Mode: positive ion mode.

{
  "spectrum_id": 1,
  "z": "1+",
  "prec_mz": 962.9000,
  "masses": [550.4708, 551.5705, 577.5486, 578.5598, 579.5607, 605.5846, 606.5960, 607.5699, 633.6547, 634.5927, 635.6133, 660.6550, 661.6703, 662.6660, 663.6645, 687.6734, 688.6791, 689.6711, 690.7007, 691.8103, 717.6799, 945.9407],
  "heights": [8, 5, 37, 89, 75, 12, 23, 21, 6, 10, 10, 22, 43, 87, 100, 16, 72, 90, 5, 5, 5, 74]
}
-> Ion formula probably C61H118NO6+. The selected precursor is its M+2 isotope peak. Retention 72.4 min.

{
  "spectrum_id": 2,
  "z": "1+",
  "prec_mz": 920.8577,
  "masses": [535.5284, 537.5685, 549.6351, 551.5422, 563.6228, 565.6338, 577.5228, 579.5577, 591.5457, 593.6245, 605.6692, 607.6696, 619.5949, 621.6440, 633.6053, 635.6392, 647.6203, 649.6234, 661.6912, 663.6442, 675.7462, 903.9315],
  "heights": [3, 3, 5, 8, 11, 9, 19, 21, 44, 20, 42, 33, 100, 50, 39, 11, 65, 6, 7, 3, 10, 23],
  "assignment": ["", "", "C39H81+", "C36H71O3+", "", "", "", "", "", "C40H81O2+", "", "C42H87O+", "C41H79O3+", "C42H85O2+", "", "", "", "", "", "", "", ""]
}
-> Ion formula probably C58H114NO6+. Likely class: Glycerolipids. Retention 72.5 min.

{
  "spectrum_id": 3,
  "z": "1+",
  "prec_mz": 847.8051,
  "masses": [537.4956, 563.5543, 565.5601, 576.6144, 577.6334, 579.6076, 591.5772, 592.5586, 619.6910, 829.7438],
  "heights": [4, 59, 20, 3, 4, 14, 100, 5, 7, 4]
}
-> Ion formula probably C55H107O5+. Much of the strong signal is not assigned to this ion. Retention 72.6 min.

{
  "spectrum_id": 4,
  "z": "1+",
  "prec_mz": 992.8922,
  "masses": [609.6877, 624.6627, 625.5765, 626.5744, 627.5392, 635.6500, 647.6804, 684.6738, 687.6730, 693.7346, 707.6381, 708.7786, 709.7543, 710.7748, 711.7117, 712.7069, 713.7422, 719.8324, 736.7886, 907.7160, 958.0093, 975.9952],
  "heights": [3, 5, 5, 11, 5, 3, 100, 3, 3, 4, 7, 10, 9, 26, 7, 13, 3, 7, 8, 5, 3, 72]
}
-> Ion formula probably C65H118NO5+. A better scan would help confirm this. Retention 72.7 min.

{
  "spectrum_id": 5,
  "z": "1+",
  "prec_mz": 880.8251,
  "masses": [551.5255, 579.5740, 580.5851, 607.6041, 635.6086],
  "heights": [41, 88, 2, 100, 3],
  "assignment": ["", "C38H75O3+", "", "C40H79O3+", ""]
}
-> Ion formula probably C55H110NO6+. A better scan would help confirm this. Retention 72.9 min.

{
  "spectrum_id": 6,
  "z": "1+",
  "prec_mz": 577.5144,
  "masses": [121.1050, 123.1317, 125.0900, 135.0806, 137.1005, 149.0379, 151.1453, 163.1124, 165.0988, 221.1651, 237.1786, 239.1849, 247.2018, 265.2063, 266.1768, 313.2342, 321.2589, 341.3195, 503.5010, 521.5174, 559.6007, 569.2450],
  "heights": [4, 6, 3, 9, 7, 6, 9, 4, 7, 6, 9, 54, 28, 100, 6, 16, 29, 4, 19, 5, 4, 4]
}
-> Ion formula probably C37H69O4+. A better scan would help confirm this. Retention 72.9 min.

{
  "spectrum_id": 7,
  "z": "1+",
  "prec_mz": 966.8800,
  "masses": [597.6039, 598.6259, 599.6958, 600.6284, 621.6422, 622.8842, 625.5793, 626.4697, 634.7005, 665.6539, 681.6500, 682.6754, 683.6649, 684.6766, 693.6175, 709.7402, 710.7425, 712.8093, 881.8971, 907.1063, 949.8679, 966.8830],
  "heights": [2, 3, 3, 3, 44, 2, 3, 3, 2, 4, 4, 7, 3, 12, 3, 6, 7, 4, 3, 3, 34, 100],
  "assignment": ["", "", "", "", "", "", "", "", "", "", "", "", "", "C43H90NO4+", "C45H82NaO3+", "C47H97O3+", "", "", "", "", "", "C61H117NNaO5+ precursor"]
}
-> Ion formula probably C61H117NNaO5+. This ion alone may not settle the call. Retention 73.0 min.

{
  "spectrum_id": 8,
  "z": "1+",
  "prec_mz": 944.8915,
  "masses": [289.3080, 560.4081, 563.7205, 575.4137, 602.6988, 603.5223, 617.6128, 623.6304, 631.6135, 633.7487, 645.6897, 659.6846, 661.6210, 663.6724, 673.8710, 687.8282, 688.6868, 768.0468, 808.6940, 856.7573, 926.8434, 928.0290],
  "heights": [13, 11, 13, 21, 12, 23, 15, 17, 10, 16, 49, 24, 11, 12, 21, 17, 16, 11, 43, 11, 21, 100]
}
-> Ion formula probably C61H118NO5+. A better scan would help confirm this. Retention 73.1 min.

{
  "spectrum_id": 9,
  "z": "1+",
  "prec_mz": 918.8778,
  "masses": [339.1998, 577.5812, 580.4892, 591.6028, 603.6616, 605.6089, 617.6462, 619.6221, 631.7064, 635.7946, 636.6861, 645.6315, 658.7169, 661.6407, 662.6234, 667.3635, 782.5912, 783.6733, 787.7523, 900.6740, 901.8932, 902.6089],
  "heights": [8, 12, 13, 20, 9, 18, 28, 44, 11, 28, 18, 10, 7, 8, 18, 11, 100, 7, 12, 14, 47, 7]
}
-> Ion formula probably C59H116NO5+. A better scan would help confirm this. Retention 73.1 min.

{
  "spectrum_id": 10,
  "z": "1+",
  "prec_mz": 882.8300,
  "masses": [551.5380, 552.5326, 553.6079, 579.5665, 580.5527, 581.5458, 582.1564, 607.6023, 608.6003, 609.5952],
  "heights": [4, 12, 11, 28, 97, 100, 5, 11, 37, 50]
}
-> Ion formula probably C55H110NO6+. The selected precursor is its M+2 isotope peak. Retention 73.1 min.

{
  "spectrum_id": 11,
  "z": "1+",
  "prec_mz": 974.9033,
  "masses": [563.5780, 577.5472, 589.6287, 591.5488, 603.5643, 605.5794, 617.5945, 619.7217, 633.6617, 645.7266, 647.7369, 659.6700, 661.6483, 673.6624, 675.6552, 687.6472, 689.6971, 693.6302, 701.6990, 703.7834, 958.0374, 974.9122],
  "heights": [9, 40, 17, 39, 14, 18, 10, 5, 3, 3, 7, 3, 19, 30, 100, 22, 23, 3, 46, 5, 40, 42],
  "assignment": ["C38H75O2+", "C38H73O3+", "C41H81O+", "", "C40H75O3+", "C40H77O3+", "", "", "", "", "C46H95+", "", "C44H85O3+", "", "C45H87O3+", "C42H87O6+", "", "", "", "", "", "C62H120NO6+ precursor"]
}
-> Ion formula probably C62H120NO6+. Likely class: Glycerolipids. Retention 73.1 min.

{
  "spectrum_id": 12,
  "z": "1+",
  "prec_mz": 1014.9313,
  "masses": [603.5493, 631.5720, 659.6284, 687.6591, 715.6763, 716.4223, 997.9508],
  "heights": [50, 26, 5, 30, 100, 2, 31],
  "assignment": ["C36H75O6+", "", "C44H83O3+", "C46H87O3+", "C44H91O6+", "", ""]
}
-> Ion formula probably C65H124NO6+. Retention 73.2 min.

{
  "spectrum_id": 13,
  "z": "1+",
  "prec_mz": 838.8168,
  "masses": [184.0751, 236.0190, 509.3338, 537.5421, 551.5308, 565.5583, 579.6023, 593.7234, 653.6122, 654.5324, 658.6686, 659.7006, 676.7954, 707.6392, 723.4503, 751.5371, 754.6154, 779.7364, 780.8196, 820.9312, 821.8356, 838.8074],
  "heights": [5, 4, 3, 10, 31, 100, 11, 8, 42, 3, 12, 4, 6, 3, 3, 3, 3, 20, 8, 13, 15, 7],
  "assignment": ["", "", "", "", "C36H71O3+", "C37H73O3+", "C39H79O2+", "", "", "", "", "", "", "", "", "", "", "C50H99O5+", "C51H106NO3+", "", "", "C53H108NO5+ precursor"]
}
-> Ion formula probably C53H108NO5+. Retention 73.3 min.

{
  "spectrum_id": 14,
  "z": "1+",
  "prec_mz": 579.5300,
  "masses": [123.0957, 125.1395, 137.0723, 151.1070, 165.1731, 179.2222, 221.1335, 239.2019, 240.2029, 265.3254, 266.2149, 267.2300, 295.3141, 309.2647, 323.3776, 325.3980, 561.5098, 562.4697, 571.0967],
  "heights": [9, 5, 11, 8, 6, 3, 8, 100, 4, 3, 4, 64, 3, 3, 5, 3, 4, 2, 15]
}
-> Ion formula C37H71O4+; adduct and structure open. A better scan would help confirm this. Retention 73.3 min.

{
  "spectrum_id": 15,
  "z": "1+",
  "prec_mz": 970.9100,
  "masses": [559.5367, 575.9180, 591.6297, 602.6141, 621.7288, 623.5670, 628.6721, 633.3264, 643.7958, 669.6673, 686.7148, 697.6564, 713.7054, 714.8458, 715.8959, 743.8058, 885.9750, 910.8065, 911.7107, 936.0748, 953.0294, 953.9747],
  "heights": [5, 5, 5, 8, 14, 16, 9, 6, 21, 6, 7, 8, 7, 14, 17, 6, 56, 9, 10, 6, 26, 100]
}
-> Ion formula probably C63H120NO5+. A better scan would help confirm this. Much of the strong signal is not assigned to this ion. Retention 73.3 min.

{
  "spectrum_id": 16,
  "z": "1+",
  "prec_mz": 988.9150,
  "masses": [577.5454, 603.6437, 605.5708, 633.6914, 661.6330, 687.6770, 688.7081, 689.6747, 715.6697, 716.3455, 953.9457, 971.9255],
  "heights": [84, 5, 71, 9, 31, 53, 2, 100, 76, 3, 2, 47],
  "assignment": ["C38H73O3+", "C42H83O+", "", "C44H89O+", "", "", "", "C46H89O3+", "C44H91O6+", "", "", ""]
}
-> Ion formula probably C63H122NO6+. A better scan would help confirm this. Retention 73.4 min.

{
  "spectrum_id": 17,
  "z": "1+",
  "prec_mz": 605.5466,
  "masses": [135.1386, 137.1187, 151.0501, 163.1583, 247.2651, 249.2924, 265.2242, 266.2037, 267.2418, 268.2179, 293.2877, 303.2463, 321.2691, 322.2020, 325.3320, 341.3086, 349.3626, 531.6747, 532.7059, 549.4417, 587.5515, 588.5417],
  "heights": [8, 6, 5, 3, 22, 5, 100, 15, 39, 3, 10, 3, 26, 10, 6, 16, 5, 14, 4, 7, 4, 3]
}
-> Ion formula probably C39H73O4+. A better scan would help confirm this. Retention 73.4 min.

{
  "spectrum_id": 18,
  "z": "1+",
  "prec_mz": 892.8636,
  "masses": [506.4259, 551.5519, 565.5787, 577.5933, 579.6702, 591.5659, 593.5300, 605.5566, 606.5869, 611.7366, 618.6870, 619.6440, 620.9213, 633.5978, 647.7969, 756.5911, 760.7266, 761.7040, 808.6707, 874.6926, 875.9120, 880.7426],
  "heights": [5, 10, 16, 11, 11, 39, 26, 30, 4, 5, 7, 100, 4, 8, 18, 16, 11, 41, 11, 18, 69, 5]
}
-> Ion formula probably C57H114NO5+. Retention 73.4 min.

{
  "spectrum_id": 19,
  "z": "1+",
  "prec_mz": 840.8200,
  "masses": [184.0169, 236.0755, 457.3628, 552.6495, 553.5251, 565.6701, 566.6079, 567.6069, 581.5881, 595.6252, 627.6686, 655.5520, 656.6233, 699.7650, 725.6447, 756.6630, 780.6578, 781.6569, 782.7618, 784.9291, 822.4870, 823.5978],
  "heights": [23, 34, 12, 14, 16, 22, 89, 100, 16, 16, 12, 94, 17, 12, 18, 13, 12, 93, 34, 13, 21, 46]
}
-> Ion formula probably C53H108NO5+. The selected precursor is its M+2 isotope peak. Retention 73.5 min.

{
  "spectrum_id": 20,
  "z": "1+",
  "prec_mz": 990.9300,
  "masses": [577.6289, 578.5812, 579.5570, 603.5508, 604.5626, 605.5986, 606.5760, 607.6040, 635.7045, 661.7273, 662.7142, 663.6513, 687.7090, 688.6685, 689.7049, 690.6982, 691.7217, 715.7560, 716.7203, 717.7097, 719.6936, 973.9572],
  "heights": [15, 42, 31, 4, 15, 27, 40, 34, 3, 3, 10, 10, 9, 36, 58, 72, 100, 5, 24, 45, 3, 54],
  "assignment": ["C40H81O+", "C38H76NO2+", "", "C36H75O6+", "C39H74NO3+", "", "C39H76NO3+", "C40H79O3+", "", "", "C45H92NO+", "", "", "", "C47H93O2+", "", "C47H95O2+", "", "C48H94NO2+", "C48H93O3+", "", ""]
}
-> Ion formula probably C63H124NO6+. A better scan would help confirm this. Retention 73.6 min.

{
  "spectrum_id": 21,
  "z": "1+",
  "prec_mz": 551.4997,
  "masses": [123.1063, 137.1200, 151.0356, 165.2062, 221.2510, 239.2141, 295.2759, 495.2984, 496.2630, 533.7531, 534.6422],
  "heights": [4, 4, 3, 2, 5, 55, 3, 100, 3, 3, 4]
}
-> Ion formula C35H67O4+; adduct and structure open. A better scan would help confirm this. Retention 73.6 min.

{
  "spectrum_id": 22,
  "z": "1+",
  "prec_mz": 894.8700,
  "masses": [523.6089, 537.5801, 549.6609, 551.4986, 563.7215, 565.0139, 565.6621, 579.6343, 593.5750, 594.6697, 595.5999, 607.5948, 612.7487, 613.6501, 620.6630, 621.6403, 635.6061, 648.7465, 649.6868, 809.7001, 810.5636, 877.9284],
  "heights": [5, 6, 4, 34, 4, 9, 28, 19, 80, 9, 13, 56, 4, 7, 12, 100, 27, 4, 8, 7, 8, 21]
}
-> Ion formula probably C57H114NO5+. The selected precursor is its M+2 isotope peak. Retention 73.7 min.

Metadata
Organism or sample type: Homo sapiens
Instrument: LTQ Orbitrap Velos
Preparation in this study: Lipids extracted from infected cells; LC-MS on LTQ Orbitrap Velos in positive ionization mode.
Treatment: icSARS-CoV delta ORF6 mutant infection
Time: 36 h post-infection
Method: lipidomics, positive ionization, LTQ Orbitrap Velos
Dose: MOI 5
Strain: 2B4
Material: cells
Project: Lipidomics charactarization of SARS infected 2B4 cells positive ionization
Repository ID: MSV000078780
